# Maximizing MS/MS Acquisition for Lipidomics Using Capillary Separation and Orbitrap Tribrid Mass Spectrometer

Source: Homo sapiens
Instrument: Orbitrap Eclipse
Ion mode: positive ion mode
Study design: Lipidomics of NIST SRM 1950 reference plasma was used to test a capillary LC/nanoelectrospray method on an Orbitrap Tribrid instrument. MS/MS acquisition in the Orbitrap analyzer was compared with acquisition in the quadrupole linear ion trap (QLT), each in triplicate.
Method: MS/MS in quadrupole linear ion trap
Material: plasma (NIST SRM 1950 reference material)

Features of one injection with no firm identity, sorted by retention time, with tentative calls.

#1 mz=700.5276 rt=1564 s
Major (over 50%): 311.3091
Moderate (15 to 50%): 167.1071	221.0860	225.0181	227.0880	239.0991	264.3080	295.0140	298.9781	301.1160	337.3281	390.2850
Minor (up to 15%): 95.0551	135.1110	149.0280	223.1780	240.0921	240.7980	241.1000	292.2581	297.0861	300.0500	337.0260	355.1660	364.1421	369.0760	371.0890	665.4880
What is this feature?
Tentative composition C39H75NO7P+. A better scan would help confirm this. Some main peaks are unassigned, so the spectrum may be mixed.

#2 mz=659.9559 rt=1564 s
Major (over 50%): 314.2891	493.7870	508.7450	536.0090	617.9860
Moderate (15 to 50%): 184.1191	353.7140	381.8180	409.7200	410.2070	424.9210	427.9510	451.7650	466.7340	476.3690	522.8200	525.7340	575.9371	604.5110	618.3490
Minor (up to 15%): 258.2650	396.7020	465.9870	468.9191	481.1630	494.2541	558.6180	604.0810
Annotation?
Likely inorganic or metal-containing ion. Confidence 0.65.

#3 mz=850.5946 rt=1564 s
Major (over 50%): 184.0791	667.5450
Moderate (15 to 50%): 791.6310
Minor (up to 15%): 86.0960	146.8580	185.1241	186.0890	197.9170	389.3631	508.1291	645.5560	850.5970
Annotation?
Tentative composition C46H86NNaO9P+. A better scan would help confirm this.

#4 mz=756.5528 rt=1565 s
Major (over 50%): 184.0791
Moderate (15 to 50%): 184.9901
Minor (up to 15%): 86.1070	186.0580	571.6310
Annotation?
Composition C42H79NO8P+; not identified further. A better scan would help confirm this. Some main peaks are unassigned, so the spectrum may be mixed.

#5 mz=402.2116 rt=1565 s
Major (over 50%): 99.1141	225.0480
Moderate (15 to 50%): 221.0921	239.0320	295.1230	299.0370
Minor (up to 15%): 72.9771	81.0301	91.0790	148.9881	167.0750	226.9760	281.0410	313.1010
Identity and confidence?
Likely siloxane background ion. A better scan would help confirm this. Confidence 0.93.

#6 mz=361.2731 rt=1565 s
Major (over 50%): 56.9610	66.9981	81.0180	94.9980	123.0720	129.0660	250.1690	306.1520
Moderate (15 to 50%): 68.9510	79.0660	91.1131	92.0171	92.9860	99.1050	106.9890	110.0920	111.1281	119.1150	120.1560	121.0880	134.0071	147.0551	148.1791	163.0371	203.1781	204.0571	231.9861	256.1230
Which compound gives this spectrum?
Tentative composition C23H37O3+. A better scan would help confirm this. Some main peaks are unassigned, so the spectrum may be mixed.

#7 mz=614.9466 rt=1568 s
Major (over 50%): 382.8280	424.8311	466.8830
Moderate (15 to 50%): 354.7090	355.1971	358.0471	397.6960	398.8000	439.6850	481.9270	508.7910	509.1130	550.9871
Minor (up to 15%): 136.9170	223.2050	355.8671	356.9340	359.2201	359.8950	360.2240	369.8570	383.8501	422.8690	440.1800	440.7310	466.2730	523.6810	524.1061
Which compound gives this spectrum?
Likely inorganic or metal-containing ion. Confidence 0.65.

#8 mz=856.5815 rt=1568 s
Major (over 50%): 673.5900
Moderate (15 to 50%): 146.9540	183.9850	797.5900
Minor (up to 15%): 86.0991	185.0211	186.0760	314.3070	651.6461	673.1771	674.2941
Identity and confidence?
Tentative composition C48H84NNaO8P+. A better scan would help confirm this.

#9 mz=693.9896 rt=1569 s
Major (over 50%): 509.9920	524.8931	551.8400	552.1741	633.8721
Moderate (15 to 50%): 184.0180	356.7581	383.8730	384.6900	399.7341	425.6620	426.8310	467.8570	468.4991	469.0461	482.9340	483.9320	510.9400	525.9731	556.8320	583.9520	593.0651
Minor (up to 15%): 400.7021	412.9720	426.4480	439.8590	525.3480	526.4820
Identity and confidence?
Likely inorganic or metal-containing ion. Confidence 0.65.

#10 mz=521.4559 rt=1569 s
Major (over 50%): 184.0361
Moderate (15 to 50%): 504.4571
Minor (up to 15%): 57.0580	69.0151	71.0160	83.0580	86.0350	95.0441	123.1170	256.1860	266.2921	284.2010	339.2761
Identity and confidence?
Composition C33H61O4+; not identified further. A better scan would help confirm this. Some main peaks are unassigned, so the spectrum may be mixed.

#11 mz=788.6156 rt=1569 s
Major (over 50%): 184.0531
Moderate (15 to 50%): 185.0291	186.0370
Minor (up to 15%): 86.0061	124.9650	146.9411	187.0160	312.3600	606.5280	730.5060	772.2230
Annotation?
Tentative composition C44H87NO8P+. A better scan would help confirm this.

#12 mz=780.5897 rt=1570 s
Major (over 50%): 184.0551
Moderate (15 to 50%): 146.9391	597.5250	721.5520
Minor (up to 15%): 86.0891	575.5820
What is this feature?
Tentative composition C45H83NO7P+. A better scan would help confirm this. Some main peaks are unassigned, so the spectrum may be mixed.

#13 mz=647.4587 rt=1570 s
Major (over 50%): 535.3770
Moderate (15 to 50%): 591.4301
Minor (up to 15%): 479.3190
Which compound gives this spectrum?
Tentative composition C42H64O3P+. A better scan would help confirm this. Some main peaks are unassigned, so the spectrum may be mixed.

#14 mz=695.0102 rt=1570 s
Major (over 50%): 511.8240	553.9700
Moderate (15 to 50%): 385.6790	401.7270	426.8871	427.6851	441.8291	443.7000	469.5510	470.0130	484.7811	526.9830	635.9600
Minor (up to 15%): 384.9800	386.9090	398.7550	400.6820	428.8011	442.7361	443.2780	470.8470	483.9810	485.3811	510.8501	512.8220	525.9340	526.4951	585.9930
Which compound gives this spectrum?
Likely inorganic or metal-containing ion. Confidence 0.65.

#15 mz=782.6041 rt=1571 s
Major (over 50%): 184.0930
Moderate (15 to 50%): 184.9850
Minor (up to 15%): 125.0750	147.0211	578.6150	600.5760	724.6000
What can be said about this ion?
Tentative composition C45H85NO7P+. A better scan would help confirm this.
